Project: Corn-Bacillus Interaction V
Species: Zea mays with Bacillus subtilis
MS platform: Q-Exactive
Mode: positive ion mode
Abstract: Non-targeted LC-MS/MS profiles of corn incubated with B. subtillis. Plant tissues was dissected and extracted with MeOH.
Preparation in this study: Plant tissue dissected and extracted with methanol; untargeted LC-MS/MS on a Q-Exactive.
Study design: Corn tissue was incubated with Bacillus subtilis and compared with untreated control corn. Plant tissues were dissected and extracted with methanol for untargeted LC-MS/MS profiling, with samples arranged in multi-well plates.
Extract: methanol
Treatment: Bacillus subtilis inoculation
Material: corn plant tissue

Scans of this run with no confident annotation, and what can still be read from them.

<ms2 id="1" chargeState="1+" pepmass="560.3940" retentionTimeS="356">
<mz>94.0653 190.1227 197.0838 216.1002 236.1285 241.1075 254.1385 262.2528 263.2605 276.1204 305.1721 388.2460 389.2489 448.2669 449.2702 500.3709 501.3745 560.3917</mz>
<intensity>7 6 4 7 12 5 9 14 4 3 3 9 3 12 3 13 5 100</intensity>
<ann>"C6H8N+" "C12H16NO+" "C13H11NO+•" "C11H15NNaO2+" "C13H18NO3+" "C12H17O5+" "C13H20NO4+" "C18H32N+" "" "C13H19NNaO4+" "C16H26NaO4+" "C21H35NNaO4+" "" "C23H39NNaO6+" "" "C29H51NNaO4+ (C2H4O2 lost)" "" "precursor"</ann>
</ms2>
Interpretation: Likely formula C31H55NO6 ([M+Na]+, ion C31H55NNaO6+). Estimated probability 0.84.

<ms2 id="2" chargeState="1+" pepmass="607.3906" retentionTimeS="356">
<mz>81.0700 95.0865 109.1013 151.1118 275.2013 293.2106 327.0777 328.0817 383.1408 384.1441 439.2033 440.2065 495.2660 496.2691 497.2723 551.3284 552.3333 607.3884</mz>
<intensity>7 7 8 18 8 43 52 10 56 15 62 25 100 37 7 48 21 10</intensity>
<ann>"C6H9+" "C7H11+" "C8H13+" "C10H15O+" "" "" "C18H16O4P+" "" "C22H24O4P+" "" "C26H32O4P+" "" "C30H40O4P+" "" "" "C34H48O4P+ (C4H8 lost)" "" "precursor"</ann>
</ms2>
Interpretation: Likely formula C38H55O4P ([M+H]+, ion C38H56O4P+). Estimated probability 0.81.
Structure candidates for C38H55O4P [M+H]+, most likely first: CC(C)(C)c1ccc(OP(=O)(Oc2ccc(C(C)(C)C)cc2C(C)(C)C)Oc2ccc(C(C)(C)C)cc2C(C)(C)C)cc1 (in silico), p=20%; not listed, p=80%

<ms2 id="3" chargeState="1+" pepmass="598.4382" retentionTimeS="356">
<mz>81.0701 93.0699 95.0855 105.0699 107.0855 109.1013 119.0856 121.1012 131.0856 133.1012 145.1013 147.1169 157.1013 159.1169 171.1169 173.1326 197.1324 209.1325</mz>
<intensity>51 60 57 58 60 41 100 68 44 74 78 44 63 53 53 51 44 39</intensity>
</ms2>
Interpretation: By mass alone: 173.1326 C13H17+, 171.1169 C13H15+, 159.1169 C12H15+, 157.1013 C12H13+, 147.1169 C11H15+, 145.1013 C11H13+, 133.1012 C10H13+, 131.0856 C10H11+, 121.1012 C9H13+, 119.0856 C9H11+, 109.1013 C8H13+, 107.0855 C8H11+, 105.0699 C8H9+, 95.0855 C7H11+, 93.0699 C7H9+, 81.0701 C6H9+.
